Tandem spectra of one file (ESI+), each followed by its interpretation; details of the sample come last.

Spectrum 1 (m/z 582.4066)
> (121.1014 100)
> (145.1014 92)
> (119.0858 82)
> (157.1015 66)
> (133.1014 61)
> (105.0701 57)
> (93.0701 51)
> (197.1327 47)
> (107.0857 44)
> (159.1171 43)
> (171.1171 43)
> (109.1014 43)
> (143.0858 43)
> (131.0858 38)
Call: By mass alone: 171.1171 C13H15+, 159.1171 C12H15+, 157.1015 C12H13+, 145.1014 C11H13+, 143.0858 C11H11+, 133.1014 C10H13+, 131.0858 C10H11+, 121.1014 C9H13+, 119.0858 C9H11+, 109.1014 C8H13+, 107.0857 C8H11+, 105.0701 C8H9+, 93.0701 C7H9+. Eluted at 12.1 min.

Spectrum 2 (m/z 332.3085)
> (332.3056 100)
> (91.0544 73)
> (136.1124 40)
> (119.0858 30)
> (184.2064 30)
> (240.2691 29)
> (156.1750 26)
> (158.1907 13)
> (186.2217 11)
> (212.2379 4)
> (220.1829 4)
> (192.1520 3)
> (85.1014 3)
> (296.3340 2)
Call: By mass alone: 158.1907 C10H24N+, 156.1750 C10H22N+, 119.0858 C9H11+, 91.0544 C7H7+. Often a marker: 91.0544 (benzyl or tropylium); isomers are possible. Tentative formulas, best first: C20H43ClN+ (89% of fragment height). Eluted at 12.3 min.

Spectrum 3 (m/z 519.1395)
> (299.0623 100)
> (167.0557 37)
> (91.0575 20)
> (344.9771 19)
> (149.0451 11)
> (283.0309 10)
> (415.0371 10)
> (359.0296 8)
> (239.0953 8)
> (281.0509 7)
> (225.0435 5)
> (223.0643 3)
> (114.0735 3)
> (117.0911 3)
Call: Likely siloxane background ion. Eluted at 12.1 min.

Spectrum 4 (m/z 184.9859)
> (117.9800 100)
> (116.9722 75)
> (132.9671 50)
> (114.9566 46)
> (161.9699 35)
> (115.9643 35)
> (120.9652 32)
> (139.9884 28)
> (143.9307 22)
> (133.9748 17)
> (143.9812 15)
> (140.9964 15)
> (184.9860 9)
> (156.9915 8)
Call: Likely inorganic or metal-containing ion. Eluted at 12.6 min.

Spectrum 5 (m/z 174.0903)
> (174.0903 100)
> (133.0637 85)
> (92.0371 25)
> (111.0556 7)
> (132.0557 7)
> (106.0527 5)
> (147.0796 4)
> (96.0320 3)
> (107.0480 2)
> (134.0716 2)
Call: By mass alone: 132.0557 C7H6N3+. Eluted at 12.3 min.

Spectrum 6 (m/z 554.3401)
> (537.3141 100) C33H46O4P+
> (327.0788 44) C18H16O4P+
> (467.2357 42) C28H36O4P+
> (397.1577 37) C23H26O4P+
> (95.0857 3)
> (81.0703 3)
> (467.1690 3)
> (89.0600 2)
> (355.0724 2)
Call: Best ion formula, uncertain: C33H49NO4P+. Eluted at 12.5 min.
Possible structures for C33H45O4P [M+NH4]+ (probability): tris[4-(2-methylbutan-2-yl)phenyl] phosphate, CCC(C)(C)c1ccc(OP(=O)(Oc2ccc(C(C)(C)CC)cc2)Oc2ccc(C(C)(C)CC)cc2)cc1, p=0.46; tris(4-pentylphenyl) phosphate, CCCCCc1ccc(OP(=O)(Oc2ccc(CCCCC)cc2)Oc2ccc(CCCCC)cc2)cc1, p=0.05; not listed, p=0.49

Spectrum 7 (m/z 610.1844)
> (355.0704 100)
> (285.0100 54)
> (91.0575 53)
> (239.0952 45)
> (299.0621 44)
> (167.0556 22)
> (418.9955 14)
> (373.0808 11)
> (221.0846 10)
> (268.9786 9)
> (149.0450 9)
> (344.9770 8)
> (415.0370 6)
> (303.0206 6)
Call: Likely siloxane background ion. Eluted at 12.2 min.

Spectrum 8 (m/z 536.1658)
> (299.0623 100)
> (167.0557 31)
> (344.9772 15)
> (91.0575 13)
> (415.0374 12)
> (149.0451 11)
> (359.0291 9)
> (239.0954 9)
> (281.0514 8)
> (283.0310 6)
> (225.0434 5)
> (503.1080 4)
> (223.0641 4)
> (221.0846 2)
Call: Likely siloxane background ion. Eluted at 12.2 min.

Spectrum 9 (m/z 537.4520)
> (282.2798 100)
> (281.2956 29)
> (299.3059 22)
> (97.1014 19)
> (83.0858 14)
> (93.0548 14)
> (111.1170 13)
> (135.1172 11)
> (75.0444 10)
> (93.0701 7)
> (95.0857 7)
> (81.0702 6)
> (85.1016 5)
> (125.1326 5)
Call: Best ion formula, uncertain: C33H61O5+. This ion alone may not settle the call. Much of the strong signal is not assigned to this ion. Eluted at 12.7 min.

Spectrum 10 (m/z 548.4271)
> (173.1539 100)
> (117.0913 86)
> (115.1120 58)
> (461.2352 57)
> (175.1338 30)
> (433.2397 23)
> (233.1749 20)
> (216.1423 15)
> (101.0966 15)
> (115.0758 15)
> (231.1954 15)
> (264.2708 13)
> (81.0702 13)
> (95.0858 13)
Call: By mass alone: 173.1539 C10H21O2+, 117.0913 C6H13O2+, 115.1120 C7H15O+, 115.0758 C6H11O2+, 101.0966 C6H13O+, 95.0858 C7H11+, 81.0702 C6H9+. Eluted at 12.5 min.

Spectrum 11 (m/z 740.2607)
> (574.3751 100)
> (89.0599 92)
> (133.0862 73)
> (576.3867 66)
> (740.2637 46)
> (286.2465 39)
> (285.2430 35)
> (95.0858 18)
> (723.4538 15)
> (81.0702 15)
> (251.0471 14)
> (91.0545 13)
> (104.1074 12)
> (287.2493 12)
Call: By mass alone: 133.0862 C6H13O3+, 104.1074 C5H14NO+, 95.0858 C7H11+, 91.0545 C7H7+, 89.0599 C4H9O2+, 81.0702 C6H9+. Often a marker: 133.0862 (polyethylene glycol unit), 89.0599 (polyethylene glycol unit); isomers are possible. Eluted at 12.1 min.

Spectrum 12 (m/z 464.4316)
> (89.0600 100)
> (133.0862 46)
> (195.1231 45) C8H19O5+
> (447.4054 31) C26H55O5+
> (85.1014 26) C6H13+
> (177.1126 9)
> (97.1015 8) C7H13+
> (151.0963 8) C6H15O4+
> (111.1173 7) C8H15+
> (83.0856 6) C6H11+
> (107.0706 6) C4H11O3+
> (428.3369 5)
> (98.9839 4)
> (192.2258 3)
Call: [M+NH4]+ of C26H54O5; a weak lead is 2-[2-[2-(2-octadecoxyethoxy)ethoxy]ethoxy]ethanol, CCCCCCCCCCCCCCCCCCOCCOCCOCCOCCO or something close to it. Eluted at 12.7 min.
Possible structures for C26H54O5 [M+NH4]+ (probability): 2-[2-[2-(2-octadecoxyethoxy)ethoxy]ethoxy]ethanol, CCCCCCCCCCCCCCCCCCOCCOCCOCCOCCO, p=0.69; not listed, p=0.31

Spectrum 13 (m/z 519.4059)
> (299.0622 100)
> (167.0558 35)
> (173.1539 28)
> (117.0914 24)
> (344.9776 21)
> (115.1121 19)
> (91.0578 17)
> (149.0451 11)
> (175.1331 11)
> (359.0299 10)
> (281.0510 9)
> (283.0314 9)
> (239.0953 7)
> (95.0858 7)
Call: Likely siloxane background ion. Eluted at 12.2 min.

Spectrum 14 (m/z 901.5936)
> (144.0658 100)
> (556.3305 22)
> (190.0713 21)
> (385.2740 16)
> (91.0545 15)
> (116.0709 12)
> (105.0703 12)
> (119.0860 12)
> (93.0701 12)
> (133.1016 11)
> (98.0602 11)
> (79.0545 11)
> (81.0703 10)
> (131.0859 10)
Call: By mass alone: 144.0658 C6H10NO3+, 133.1016 C10H13+, 131.0859 C10H11+, 119.0860 C9H11+, 116.0709 C5H10NO2+, 105.0703 C8H9+, 98.0602 C5H8NO+, 93.0701 C7H9+, 91.0545 C7H7+, 81.0703 C6H9+, 79.0545 C6H7+. Eluted at 12.7 min.

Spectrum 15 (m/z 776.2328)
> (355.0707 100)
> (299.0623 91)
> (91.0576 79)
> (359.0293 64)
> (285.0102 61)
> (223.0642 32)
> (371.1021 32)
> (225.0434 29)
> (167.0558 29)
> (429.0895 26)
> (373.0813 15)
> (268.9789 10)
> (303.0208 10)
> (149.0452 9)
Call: Likely siloxane background ion. Eluted at 12.7 min.

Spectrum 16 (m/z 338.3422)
> (338.3423 100) C22H44NO+ precursor
> (97.1014 54) C7H13+
> (83.0858 53) C6H11+
> (321.3158 39) C22H41O+
> (95.0857 37) C7H11+
> (303.3051 35) C22H39+
> (81.0702 31) C6H9+
> (135.1170 28) C10H15+
> (111.1170 27) C8H15+
> (109.1014 26) C8H13+
> (121.1014 24) C9H13+
> (149.1328 22) C11H17+
> (114.0916 18) C6H12NO+
> (111.0806 16) C7H11O+
Call: Likely formula C22H43NO ([M+H]+, ion C22H44NO+). Class: Fatty Acyls. Eluted at 12.6 min.

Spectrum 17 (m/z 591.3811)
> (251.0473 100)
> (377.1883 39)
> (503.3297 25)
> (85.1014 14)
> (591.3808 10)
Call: By mass alone: 85.1014 C6H13+. Tentative formulas, best first: C34H56O6P+ (96% of fragment height). Eluted at 12.2 min.

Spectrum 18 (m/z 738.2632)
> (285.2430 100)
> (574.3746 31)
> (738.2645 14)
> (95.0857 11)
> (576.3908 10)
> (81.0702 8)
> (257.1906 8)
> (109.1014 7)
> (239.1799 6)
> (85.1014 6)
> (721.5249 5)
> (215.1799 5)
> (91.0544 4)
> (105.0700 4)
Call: By mass alone: 109.1014 C8H13+, 95.0857 C7H11+, 85.1014 C6H13+, 81.0702 C6H9+. Eluted at 12.1 min.

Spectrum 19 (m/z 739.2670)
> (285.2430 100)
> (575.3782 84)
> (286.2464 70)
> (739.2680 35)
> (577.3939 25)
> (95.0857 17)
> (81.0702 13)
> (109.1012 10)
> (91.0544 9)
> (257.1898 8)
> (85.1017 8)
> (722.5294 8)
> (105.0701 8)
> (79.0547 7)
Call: By mass alone: 109.1012 C8H13+, 105.0701 C8H9+, 95.0857 C7H11+, 91.0544 C7H7+, 85.1017 C6H13+, 81.0702 C6H9+, 79.0547 C6H7+. Eluted at 12.1 min.

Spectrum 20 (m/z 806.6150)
> (81.0702 100) C6H9+
> (257.2268 83) C19H29+
> (95.0857 65) C7H11+
> (334.3110 61) C22H40NO+
> (608.5413 60) C41H70NO2+
> (274.2532 45) C19H32N+
> (109.1014 32) C8H13+
> (145.1016 29) C11H13+
> (275.2373 28) C19H31O+
> (626.5520 27) C41H72NO3+
> (131.0857 25) C10H11+
> (105.0702 22) C8H9+
> (93.0700 22) C7H9+
> (159.1170 20) C12H15+
Call: Tentatively the lipid HexCer 41:5;O3 (C47H83NO9, [M+H]+). Eluted at 12.4 min.

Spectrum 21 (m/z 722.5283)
> (705.5024 100) C45H70O4P+
> (327.0790 64) C18H16O4P+
> (579.3611 39) C36H52O4P+
> (453.2201 33) C27H34O4P+
> (85.1015 15) C6H13+
> (251.0476 2)
Call: Best ion formula, uncertain: C45H73NO4P+. Eluted at 12.5 min.
Possible structures for C45H69O4P [M+NH4]+ (probability): tris(4-nonylphenyl) phosphate, CCCCCCCCCc1ccc(OP(=O)(Oc2ccc(CCCCCCCCC)cc2)Oc2ccc(CCCCCCCCC)cc2)cc1, p=0.20; tris(2-nonylphenyl) phosphate, CCCCCCCCCc1ccccc1OP(=O)(Oc1ccccc1CCCCCCCCC)Oc1ccccc1CCCCCCCCC, p=0.05; (3-nonylphenyl) bis(4-nonylphenyl) phosphate, CCCCCCCCCc1ccc(OP(=O)(Oc2ccc(CCCCCCCCC)cc2)Oc2cccc(CCCCCCCCC)c2)cc1, p=0.03; CC(C)CCCCCCc1ccc(OP(=O)(Oc2ccc(CCCCCCC(C)C)cc2)Oc2ccc(CCCCCCC(C)C)cc2)cc1 (in silico), p=0.03; not listed, p=0.69

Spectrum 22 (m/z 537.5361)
> (282.2798 100) C18H36NO+
> (281.2957 31) C18H37N2+
> (299.3064 23) C18H39N2O+
> (537.5360 8) C34H69N2O2+ precursor
> (327.0789 6)
> (467.2362 4)
> (397.1570 3)
> (299.0637 2)
> (300.0634 2)
Call: [M+H]+ of C34H68N2O2; probably N-[2-(hexadecanoylamino)ethyl]hexadecanamide, CCCCCCCCCCCCCCCC(=O)NCCNC(=O)CCCCCCCCCCCCCCC or a near isomer. Eluted at 12.5 min.
Possible structures for C34H68N2O2 [M+H]+ (probability): N-[2-(hexadecanoylamino)ethyl]hexadecanamide, CCCCCCCCCCCCCCCC(=O)NCCNC(=O)CCCCCCCCCCCCCCC, p=0.73; 2-hexyl-N-[2-(2-hexyldecanoylamino)ethyl]decanamide, CCCCCCCCC(CCCCCC)C(=O)NCCNC(=O)C(CCCCCC)CCCCCCCC, p=0.04; not listed, p=0.23

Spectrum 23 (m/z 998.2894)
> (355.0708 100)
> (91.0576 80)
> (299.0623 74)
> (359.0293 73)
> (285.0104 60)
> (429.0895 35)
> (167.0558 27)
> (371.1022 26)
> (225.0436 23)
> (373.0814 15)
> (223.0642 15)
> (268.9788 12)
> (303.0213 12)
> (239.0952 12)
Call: Likely siloxane background ion. Eluted at 12.5 min.

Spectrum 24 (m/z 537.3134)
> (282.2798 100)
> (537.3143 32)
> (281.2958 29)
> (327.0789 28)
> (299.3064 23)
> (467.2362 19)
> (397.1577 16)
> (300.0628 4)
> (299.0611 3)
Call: Best ion formula, uncertain: C33H46O4P+. Much of the strong signal is not assigned to this ion. Eluted at 12.5 min.

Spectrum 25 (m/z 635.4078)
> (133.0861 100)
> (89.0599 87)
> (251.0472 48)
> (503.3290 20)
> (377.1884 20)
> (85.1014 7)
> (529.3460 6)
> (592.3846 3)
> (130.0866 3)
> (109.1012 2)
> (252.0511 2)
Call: By mass alone: 133.0861 C6H13O3+, 89.0599 C4H9O2+, 85.1014 C6H13+. Often a marker: 133.0861 (polyethylene glycol unit), 89.0599 (polyethylene glycol unit); isomers are possible. Eluted at 12.1 min.

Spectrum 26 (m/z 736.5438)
> (719.5177 100) C46H72O4P+
> (327.0789 58) C18H16O4P+
> (593.3763 23) C37H54O4P+
> (453.2198 22) C27H34O4P+
> (85.1015 13) C6H13+
> (579.3612 13) C36H52O4P+
> (467.2355 11) C28H36O4P+
> (547.4733 2)
Call: Best ion formula, uncertain: C46H75NO4P+. This ion alone may not settle the call. Eluted at 12.5 min.

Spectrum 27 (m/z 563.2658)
> (535.2712 100) C33H35N4O3+
> (563.2663 63) C34H35N4O4+ precursor
> (503.2451 59) C32H31N4O2+
> (476.2195 12)
> (421.2396 12) C28H29N4+
> (420.2310 5)
> (488.2207 4)
> (477.2670 4)
> (461.1952 4)
> (406.2165 2)
Call: Best ion formula, uncertain: C34H35N4O4+. Eluted at 12.1 min.
Possible structures for C34H34N4O4 [M+H]+ (probability): C=CC1=C(C)c2cc3[nH]c(cc4nc(cc5[nH]c(cc1n2)c(C)c5CCC(=O)O)C(CCOC=O)=C4C)c(C)c3C=C, p=0.20; not listed, p=0.80

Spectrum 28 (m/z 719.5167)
> (719.5181 100) C46H72O4P+ precursor
> (327.0788 97) C18H16O4P+
> (593.3768 36) C37H54O4P+
> (453.2199 35) C27H34O4P+
> (85.1014 23) C6H13+
> (579.3606 18) C36H52O4P+
> (467.2357 16) C28H36O4P+
> (104.1073 7)
Call: Likely formula C46H71O4P ([M+H]+, ion C46H72O4P+). Eluted at 12.5 min.

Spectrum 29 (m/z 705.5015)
> (327.0789 100) C18H16O4P+
> (705.4978 95) C45H70O4P+ precursor
> (579.3609 61) C36H52O4P+
> (453.2200 51) C27H34O4P+
> (85.1015 25) C6H13+
> (184.0740 2)
> (251.0462 2)
> (100.1123 2)
Call: Best ion formula, uncertain: C45H70O4P+. Eluted at 12.6 min.
Possible structures for C45H69O4P [M+H]+ (probability): tris(2-nonylphenyl) phosphate, CCCCCCCCCc1ccccc1OP(=O)(Oc1ccccc1CCCCCCCCC)Oc1ccccc1CCCCCCCCC, p=0.09; tris[2-(7-methyloctyl)phenyl] phosphate, CC(C)CCCCCCc1ccccc1OP(=O)(Oc1ccccc1CCCCCCC(C)C)Oc1ccccc1CCCCCCC(C)C, p=0.07; tris(4-nonylphenyl) phosphate, CCCCCCCCCc1ccc(OP(=O)(Oc2ccc(CCCCCCCCC)cc2)Oc2ccc(CCCCCCCCC)cc2)cc1, p=0.07; CCCCCCC(C)(C)c1ccc(OP(=O)(Oc2ccc(C(C)(C)CCCCCC)cc2)Oc2ccc(C(C)(C)CCCCCC)cc2)cc1 (in silico), p=0.04; not listed, p=0.73

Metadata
Source given for the study: environmental samples
Instrument: Q Exactive
This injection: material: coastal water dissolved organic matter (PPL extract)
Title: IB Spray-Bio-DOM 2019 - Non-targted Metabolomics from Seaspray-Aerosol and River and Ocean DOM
Tags: Sea Spray, Aerosol, DOM, Xenobiotics, Non-Targetd Metabolomics
